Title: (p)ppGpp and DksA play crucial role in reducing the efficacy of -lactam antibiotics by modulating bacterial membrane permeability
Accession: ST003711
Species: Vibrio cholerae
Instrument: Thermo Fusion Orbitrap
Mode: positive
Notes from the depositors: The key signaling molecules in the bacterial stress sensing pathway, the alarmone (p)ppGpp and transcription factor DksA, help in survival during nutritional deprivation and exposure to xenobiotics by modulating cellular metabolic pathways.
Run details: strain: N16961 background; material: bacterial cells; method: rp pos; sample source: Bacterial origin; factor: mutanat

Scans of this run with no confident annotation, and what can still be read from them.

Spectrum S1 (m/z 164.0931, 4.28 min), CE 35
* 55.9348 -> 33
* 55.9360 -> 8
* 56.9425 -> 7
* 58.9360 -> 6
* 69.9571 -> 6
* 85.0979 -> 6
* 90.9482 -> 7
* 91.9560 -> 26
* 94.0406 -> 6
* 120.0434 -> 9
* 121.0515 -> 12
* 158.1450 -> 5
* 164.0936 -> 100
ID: Best ion formula, uncertain: C7H10N5+. The spectrum may be mixed.

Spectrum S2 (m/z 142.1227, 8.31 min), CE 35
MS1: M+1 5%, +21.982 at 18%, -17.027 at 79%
* 50.4438 -> 8
* 51.7799 -> 7
* 57.0701 -> 9 = C4H9+ (loss of C4H7NO)
* 62.3307 -> 6
* 79.1235 -> 8
* 86.0605 -> 65 = C4H8NO+ (loss of C4H8)
* 86.5921 -> 9
* 129.4463 -> 8
* 142.1232 -> 100 = C8H16NO+ precursor
ID: C8H16NO+; most likely C8H15NO as [M+H]+. No structure assigned. (p = 0.82).
Ranked candidates for C8H15NO [M+H]+: 1-(2-methylpropyl)pyrrolidin-2-one, CC(C)CN1CCCC1=O 0.10; 1-butylpyrrolidin-2-one, CCCCN1CCCC1=O 0.09; other 0.81

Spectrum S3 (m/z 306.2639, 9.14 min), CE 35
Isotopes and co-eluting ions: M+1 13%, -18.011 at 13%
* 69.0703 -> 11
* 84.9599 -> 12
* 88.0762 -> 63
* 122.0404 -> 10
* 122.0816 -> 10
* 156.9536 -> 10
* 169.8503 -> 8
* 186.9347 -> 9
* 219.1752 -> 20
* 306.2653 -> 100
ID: By mass alone: 122.0816 C4H12NO3+, 88.0762 C4H10NO+, 69.0703 C5H9+. Formula candidates: C16H36NO4+, score 0.45.

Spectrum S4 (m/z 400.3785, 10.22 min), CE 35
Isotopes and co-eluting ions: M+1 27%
* 55.0545 -> 2 = C4H7+
* 69.0701 -> 3 = C5H9+
* 70.0655 -> 7 = C4H8N+
* 83.0857 -> 2 = C6H11+
* 88.0762 -> 15 = C4H10NO+
* 102.0919 -> 7 = C5H12NO+
* 136.9217 -> 2
* 154.9324 -> 3
* 172.9432 -> 3
* 323.1208 -> 5
* 338.3428 -> 32 = C22H44NO+ (loss of C2H6O2)
* 341.1317 -> 6
* 382.3677 -> 2
* 400.3800 -> 100 = C24H50NO3+ precursor
ID: C24H50NO3+; most likely C24H49NO3 as [M+H]+. No structure assigned. (p = 0.71).
Ranked candidates: CCCCCCCCC=CCCCCCCCCN(CCO)CCOCCO as [M+H]+ 0.34; tris(2-hydroxyethyl)-[(Z)-octadec-9-enyl]azanium, CCCCCCCCC=CCCCCCCCC[N+](CCO)(CCO)CCO as [M]+ 0.04; other 0.62

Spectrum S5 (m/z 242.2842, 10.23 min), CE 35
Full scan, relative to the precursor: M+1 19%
* 57.0702 -> 64 = C4H9+
* 71.0857 -> 34 = C5H11+
* 85.1016 -> 13 = C6H13+
* 98.0382 -> 8
* 99.9117 -> 10
* 113.1368 -> 9
* 131.8804 -> 9
* 189.9137 -> 9
* 212.1895 -> 8
* 220.1328 -> 10
* 242.2851 -> 100 = C16H36N+ precursor
ID: The ion is C16H36N+. This scan alone may not settle the call. (p = 0.98)

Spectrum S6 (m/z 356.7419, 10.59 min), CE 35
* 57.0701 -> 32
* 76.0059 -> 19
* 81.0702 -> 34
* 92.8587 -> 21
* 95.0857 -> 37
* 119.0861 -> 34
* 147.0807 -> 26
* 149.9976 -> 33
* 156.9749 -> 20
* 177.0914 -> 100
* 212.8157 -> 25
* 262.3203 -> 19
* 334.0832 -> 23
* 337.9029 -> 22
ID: Likely multiply charged ion. This ion alone may not settle the call. (p = 0.90) The spectrum may be mixed.

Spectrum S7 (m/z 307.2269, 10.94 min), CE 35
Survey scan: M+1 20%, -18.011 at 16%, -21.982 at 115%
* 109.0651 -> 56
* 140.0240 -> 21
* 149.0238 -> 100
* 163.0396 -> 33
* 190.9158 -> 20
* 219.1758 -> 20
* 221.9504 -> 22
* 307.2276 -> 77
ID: Best ion formula, uncertain: C19H31O3+.

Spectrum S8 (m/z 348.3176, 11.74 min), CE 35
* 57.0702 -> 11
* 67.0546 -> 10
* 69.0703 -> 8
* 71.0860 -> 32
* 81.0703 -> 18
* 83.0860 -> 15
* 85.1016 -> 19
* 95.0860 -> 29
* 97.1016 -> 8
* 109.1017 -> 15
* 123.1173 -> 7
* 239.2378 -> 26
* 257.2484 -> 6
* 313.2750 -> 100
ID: By mass alone: 123.1173 C9H15+, 109.1017 C8H13+, 97.1016 C7H13+, 95.0860 C7H11+, 85.1016 C6H13+, 83.0860 C6H11+, 81.0703 C6H9+, 71.0860 C5H11+, 69.0703 C5H9+, 67.0546 C5H7+, 57.0702 C4H9+.
